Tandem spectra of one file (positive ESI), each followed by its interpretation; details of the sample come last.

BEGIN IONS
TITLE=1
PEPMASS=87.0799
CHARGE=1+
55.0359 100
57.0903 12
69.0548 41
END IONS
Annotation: Composition C5H11O+; not identified further. A better scan would help confirm this. Some main peaks are unassigned, so the spectrum may be mixed. Eluted at 830 s.

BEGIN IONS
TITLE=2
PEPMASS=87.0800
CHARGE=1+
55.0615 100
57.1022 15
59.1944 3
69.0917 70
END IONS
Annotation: Composition C5H11O+; not identified further. A better scan would help confirm this. Some main peaks are unassigned, so the spectrum may be mixed. Eluted at 854 s.

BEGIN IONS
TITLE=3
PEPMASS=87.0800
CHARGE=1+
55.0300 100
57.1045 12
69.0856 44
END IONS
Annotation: Composition C5H11O+; not identified further. A better scan would help confirm this. Some main peaks are unassigned, so the spectrum may be mixed. Eluted at 841 s.

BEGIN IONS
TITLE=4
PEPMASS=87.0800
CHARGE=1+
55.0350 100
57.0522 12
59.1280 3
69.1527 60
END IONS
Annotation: Tentative composition C5H11O+. A better scan would help confirm this. Some main peaks are unassigned, so the spectrum may be mixed. Eluted at 851 s.

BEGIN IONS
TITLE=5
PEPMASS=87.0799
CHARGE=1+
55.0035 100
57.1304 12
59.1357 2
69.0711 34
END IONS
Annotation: Tentative composition C5H11O+. A better scan would help confirm this. Some main peaks are unassigned, so the spectrum may be mixed. Eluted at 832 s.

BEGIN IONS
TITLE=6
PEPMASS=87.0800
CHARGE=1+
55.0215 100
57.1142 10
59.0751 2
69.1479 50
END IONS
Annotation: Tentative composition C5H11O+. A better scan would help confirm this. Some main peaks are unassigned, so the spectrum may be mixed. Eluted at 845 s.

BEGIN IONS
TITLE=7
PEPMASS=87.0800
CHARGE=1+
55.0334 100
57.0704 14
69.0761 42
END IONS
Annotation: Composition C5H11O+; not identified further. A better scan would help confirm this. Some main peaks are unassigned, so the spectrum may be mixed. Eluted at 834 s.

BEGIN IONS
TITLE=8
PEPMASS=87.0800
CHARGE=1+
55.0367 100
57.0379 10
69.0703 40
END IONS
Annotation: Composition C5H11O+; not identified further. A better scan would help confirm this. Some main peaks are unassigned, so the spectrum may be mixed. Eluted at 835 s.

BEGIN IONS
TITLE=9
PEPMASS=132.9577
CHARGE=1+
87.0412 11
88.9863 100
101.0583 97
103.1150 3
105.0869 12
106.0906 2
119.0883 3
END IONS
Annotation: Reads as inorganic or metal-containing ion. A better scan would help confirm this. Eluted at 844 s.

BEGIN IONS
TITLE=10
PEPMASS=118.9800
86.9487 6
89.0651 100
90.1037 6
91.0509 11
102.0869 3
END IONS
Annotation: Reads as inorganic or metal-containing ion. A better scan would help confirm this. Eluted at 855 s.

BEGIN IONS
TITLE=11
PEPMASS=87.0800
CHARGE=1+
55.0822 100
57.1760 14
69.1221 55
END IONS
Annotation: Tentative composition C5H11O+. A better scan would help confirm this. Some main peaks are unassigned, so the spectrum may be mixed. Eluted at 847 s.

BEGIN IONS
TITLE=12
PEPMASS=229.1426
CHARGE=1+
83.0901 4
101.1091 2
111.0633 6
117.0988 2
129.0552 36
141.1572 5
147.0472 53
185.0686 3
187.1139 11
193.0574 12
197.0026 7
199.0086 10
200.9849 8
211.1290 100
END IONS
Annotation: Tentative composition C12H21O4+. A better scan would help confirm this. Eluted at 837 s.

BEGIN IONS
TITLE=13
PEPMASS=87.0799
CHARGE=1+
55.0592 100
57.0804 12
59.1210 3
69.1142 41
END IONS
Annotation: Composition C5H11O+; not identified further. A better scan would help confirm this. Some main peaks are unassigned, so the spectrum may be mixed. Eluted at 831 s.

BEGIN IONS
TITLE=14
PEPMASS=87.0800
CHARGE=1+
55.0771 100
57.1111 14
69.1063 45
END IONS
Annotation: Tentative composition C5H11O+. A better scan would help confirm this. Some main peaks are unassigned, so the spectrum may be mixed. Eluted at 839 s.

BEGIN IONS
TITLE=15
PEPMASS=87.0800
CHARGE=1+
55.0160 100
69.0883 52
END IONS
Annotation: Tentative composition C5H11O+. A better scan would help confirm this. Some main peaks are unassigned, so the spectrum may be mixed. Eluted at 848 s.

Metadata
Organism or sample type: Homo sapiens
MS platform: LTQ Orbitrap Velos (Thermo Scientific)
Material: maternal plasma
Study: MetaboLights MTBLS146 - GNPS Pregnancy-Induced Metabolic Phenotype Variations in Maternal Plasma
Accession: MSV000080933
